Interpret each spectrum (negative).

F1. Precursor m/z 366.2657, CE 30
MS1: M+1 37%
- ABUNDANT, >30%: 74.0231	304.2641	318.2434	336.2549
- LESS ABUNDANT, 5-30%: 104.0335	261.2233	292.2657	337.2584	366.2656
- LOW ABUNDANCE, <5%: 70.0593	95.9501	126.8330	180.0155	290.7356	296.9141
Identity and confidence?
Neutral losses: CH2O to 336.2549. Assigned ions: 336.2549 C20H34NO3-, 318.2434 C20H32NO2-, 304.2641 C20H34NO-, 104.0335 C3H6NO3-, 74.0231 C2H4NO2-. A weak lead: FA 18:2 amide of serine, C21H37NO4, [M-H]-. (p = 0.60). RT = 13.1 min

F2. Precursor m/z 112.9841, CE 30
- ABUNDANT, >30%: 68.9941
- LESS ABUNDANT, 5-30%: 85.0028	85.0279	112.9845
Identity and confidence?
Neutral losses: CO2 to 68.9941. Likely Trifluoroacetic acid, O=C(O)C(F)(F)F (C2HF3O2, [M-H]-). Class: Carboxylic acids and derivatives. A better scan would help confirm this. (p = 0.77). RT = 13.1 min.
Ranked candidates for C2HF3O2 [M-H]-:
  Trifluoroacetic acid, O=C(O)C(F)(F)F: 0.77
  other: 0.23

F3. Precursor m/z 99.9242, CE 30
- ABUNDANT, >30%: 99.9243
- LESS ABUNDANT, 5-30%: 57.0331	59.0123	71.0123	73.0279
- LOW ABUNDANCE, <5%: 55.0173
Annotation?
No annotation. RT = 13.1 min

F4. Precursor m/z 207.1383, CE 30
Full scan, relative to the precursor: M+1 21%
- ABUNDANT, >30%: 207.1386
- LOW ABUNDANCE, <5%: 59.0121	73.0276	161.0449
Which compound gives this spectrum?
The ion is C13H19O2-. RT = 13.1 min

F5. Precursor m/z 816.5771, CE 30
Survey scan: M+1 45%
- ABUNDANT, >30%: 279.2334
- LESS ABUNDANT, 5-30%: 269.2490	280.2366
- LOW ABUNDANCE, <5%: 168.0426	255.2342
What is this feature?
Fragment formulas: 279.2334 C18H31O2-, 269.2490 C17H33O2-. Best ion formula, uncertain: C44H83NO10P-. (p = 0.53). RT = 13.2 min

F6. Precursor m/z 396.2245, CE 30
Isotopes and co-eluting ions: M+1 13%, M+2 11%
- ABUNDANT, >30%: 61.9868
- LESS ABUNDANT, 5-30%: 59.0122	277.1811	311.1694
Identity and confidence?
By mass alone: 59.0122 C2H3O2-. RT = 13.2 min

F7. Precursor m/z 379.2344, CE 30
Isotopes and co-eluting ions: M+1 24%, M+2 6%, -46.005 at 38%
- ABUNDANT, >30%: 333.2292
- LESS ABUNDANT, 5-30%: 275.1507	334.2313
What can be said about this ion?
Neutral losses: CH2O2 to 333.2292. Tentative formulas, best first: C19H31N4O4- (88% of fragment height). RT = 13.2 min

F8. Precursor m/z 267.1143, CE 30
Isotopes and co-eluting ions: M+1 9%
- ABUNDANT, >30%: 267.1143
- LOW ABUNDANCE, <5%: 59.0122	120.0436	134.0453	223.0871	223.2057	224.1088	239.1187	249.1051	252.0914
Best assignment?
Neutral losses: CO to 239.1187, HNCO to 224.1088. By mass alone: 59.0122 C2H3O2-. RT = 13.2 min

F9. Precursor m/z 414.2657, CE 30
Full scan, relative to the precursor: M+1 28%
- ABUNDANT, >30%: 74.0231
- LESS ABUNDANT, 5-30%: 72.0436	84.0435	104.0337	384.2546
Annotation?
Neutral losses: CH2O to 384.2546. Probably FA 22:6 amide of serine, C25H37NO4, as [M-H]-. (p = 0.85). RT = 13.2 min

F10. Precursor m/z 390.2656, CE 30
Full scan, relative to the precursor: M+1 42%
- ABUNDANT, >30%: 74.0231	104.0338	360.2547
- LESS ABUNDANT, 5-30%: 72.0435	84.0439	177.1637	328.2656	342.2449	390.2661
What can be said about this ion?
Neutral losses: CH2O to 360.2547. A weak lead: FA 20:4 amide of serine, C23H37NO4, [M-H]-. (p = 0.67). RT = 13.2 min

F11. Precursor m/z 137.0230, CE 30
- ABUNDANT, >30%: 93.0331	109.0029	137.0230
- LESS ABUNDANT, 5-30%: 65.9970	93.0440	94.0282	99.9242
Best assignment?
Neutral losses: CO2 to 93.0331. C7H5O3-; most likely C7H6O3 as [M-H]-. No structure assigned. The spectrum may be mixed. RT = 13.2 min

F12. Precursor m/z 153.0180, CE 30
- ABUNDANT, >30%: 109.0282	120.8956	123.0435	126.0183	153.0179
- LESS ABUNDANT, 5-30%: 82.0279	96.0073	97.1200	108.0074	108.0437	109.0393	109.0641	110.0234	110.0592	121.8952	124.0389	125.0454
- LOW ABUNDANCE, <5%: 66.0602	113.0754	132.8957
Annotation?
Neutral losses: CO2 to 109.0282. C7H5O4-; most likely C7H6O4 as [M-H]-. No structure assigned. Much of the strong signal is not assigned to this ion. The spectrum may be mixed. RT = 13.2 min

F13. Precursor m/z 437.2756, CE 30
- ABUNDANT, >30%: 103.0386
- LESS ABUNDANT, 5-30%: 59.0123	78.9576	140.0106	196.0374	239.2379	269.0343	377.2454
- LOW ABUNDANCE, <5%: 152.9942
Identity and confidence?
By mass alone: 103.0386 C4H7O3-, 59.0123 C2H3O2-. Tentative formulas, best first: C22H37N4O5- (80% of fragment height). The spectrum may be mixed. RT = 13.2 min

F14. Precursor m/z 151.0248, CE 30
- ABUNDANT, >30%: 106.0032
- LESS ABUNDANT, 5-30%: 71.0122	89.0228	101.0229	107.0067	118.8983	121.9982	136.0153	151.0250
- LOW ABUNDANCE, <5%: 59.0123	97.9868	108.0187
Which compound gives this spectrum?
Neutral losses: CH3NO to 106.0032. Tentative formulas, best first: C5H3N4O2- (69% of fragment height). Under C5H3N4O2-: fragments: 121.9982 C4N3O2-, 108.0187 C4H2N3O-, 106.0032 C4N3O-. The spectrum may be mixed. RT = 13.2 min

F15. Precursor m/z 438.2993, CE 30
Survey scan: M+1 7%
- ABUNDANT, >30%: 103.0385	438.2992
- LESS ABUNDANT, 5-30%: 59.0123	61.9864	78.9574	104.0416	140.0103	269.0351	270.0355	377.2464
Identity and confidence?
By mass alone: 103.0385 C4H7O3-, 59.0123 C2H3O2-. Tentative formulas, best first: C21H45NO6P- (71% of fragment height). RT = 13.2 min

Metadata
Sample origin: Mus musculus
Acquired on: Thermo Q Exactive Orbitrap
Preparation in this study: 20 mg kidney homogenized in cold methanol with 2-chlorophenylalanine, filtered; HSS T3 reversed-phase UPLC, Q Exactive Orbitrap, positive and negative modes.
Treatment: unilateral ischemia-reperfusion (UIR)
Method: negative mode
Strain: C57BL/6
Material: kidney
Time: day 21 after surgery
Dataset: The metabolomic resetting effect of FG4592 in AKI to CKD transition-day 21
